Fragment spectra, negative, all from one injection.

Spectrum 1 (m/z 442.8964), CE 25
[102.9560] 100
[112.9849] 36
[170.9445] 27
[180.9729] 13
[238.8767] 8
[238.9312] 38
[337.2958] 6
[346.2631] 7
Likely inorganic or metal-containing ion. (p = 0.80). It comes off at 15.3 min.

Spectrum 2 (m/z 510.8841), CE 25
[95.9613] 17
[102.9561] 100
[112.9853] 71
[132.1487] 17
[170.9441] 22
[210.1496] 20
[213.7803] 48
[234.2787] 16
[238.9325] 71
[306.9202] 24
Likely inorganic or metal-containing ion. (p = 0.80). It comes off at 15.3 min.

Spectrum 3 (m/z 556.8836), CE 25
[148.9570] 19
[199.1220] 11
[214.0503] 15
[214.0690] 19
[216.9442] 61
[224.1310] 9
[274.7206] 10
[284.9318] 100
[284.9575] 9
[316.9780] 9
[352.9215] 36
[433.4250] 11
Likely inorganic or metal-containing ion. (p = 0.80). It comes off at 15.3 min.

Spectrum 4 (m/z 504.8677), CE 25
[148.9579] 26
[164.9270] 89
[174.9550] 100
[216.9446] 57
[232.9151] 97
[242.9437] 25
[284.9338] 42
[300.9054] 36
Likely inorganic or metal-containing ion. (p = 0.80). It comes off at 15.3 min.

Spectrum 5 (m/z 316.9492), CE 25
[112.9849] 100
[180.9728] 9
Likely inorganic or metal-containing ion. (p = 0.80). It comes off at 15.3 min.

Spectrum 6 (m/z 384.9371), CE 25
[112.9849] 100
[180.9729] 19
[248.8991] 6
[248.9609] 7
Probably not a sample metabolite as such: salt cluster ion, C6O6F9Na2-. (p = 0.96). It comes off at 15.3 min.

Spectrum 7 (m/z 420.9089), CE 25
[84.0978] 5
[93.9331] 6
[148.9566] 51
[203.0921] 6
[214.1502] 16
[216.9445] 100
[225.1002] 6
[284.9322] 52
Likely inorganic or metal-containing ion. (p = 0.80). It comes off at 15.3 min.

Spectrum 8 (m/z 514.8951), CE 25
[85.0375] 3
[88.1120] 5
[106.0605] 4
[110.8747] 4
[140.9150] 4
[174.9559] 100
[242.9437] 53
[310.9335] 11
Likely inorganic or metal-containing ion. (p = 0.80). It comes off at 15.3 min.

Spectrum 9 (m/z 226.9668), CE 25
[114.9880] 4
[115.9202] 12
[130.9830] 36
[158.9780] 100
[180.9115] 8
Likely inorganic or metal-containing ion. (p = 0.80). It comes off at 15.3 min.

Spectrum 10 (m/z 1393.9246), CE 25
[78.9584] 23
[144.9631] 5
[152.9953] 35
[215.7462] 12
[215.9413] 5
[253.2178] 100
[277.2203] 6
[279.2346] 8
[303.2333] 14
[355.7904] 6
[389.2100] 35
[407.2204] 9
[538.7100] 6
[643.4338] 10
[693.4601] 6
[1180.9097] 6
Tentatively the lipid CL 68:7 (C77H136O17P2, [M-H]-). A better scan would help confirm this. (p = 0.55). It comes off at 15.4 min.
Peaks:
78.9584 = O3P-
152.9953 = C3H6O5P-
253.2178 = C16H29O2-
279.2346 = C18H31O2-
303.2333 = C20H31O2-
389.2100 = C19H34O6P-
407.2204 = C19H36O7P-

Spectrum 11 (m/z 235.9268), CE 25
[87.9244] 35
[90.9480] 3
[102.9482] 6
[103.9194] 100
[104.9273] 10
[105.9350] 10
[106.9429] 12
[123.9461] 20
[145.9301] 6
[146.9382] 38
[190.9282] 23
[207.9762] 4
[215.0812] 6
Likely inorganic or metal-containing ion. (p = 0.80). It comes off at 15.4 min.

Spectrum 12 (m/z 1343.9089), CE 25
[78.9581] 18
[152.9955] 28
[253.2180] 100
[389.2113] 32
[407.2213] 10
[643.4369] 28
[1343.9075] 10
Ion C73H133O17P2-, likely [M-H]- of C73H134O17P2; structure open. Likely class: Glycerophospholipids. (p = 0.82). It comes off at 15.4 min.
Peaks:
152.9955 = C3H6O5P-
253.2180 = C16H29O2-
389.2113 = C19H34O6P-
407.2213 = C19H36O7P-
1343.9075 = C73H133O17P2- (precursor)

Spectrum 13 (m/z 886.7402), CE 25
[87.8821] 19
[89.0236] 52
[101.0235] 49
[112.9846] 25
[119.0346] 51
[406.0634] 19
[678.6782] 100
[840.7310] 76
Ion formula probably C51H100NO10-. (p = 0.66). It comes off at 15.4 min.
Peaks:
119.0346 = C4H7O4-
678.6782 = C44H88NO3-
840.7310 = C50H98NO8- loss of CH2O2

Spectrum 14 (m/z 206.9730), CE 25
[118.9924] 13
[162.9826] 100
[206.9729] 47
Likely inorganic or metal-containing ion. (p = 0.80). It comes off at 15.4 min.

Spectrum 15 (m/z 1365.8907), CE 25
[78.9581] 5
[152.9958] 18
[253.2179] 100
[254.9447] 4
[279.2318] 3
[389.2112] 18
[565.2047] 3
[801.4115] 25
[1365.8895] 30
Tentatively the lipid CL 64:4 (C73H134O17P2, [M+Na-2H]-). Another ion of the same compound would help confirm this. (p = 0.56). It comes off at 15.4 min.
Peaks:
253.2179 = C16H29O2-
1365.8895 = C73H132NaO17P2- (precursor)

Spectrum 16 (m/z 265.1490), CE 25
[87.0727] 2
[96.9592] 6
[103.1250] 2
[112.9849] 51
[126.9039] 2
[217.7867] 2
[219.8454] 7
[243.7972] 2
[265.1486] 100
Ion formula probably C12H25O4S-. It comes off at 15.4 min.

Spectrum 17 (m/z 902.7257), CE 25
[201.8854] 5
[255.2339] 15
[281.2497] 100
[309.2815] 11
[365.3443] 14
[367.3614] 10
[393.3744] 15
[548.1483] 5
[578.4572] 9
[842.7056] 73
Tentatively the lipid PC O-42:1 (C50H100NO7P, [M+HCOO]-). (p = 0.50). It comes off at 15.4 min.
Peaks:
255.2339 = C16H31O2-
281.2497 = C18H33O2-
309.2815 = C20H37O2-
365.3443 = C24H45O2-
393.3744 = C26H49O2-
578.4572 = C31H65NO6P-
842.7056 = C49H97NO7P- loss of C2H4O2

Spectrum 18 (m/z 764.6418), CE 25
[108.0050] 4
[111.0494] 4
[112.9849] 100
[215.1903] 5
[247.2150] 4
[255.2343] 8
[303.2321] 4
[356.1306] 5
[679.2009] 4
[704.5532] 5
Likely the lipid Cer 42:0;O2 (C42H85NO3, [M+CF3COO]-). Another ion of the same compound would help confirm this. (p = 0.87). It comes off at 15.4 min.
Peaks:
112.9849 = C2F3O2-
255.2343 = C16H31O2-

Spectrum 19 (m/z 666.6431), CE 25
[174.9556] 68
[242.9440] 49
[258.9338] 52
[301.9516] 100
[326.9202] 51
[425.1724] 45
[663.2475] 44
Ion formula probably C42H84NO4-. A better scan would help confirm this. Some main peaks are unassigned, so the spectrum may be mixed. It comes off at 15.4 min.

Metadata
Organism: Homo sapiens
Acquired on: ABI Sciex 6600 TripleTOF
Sample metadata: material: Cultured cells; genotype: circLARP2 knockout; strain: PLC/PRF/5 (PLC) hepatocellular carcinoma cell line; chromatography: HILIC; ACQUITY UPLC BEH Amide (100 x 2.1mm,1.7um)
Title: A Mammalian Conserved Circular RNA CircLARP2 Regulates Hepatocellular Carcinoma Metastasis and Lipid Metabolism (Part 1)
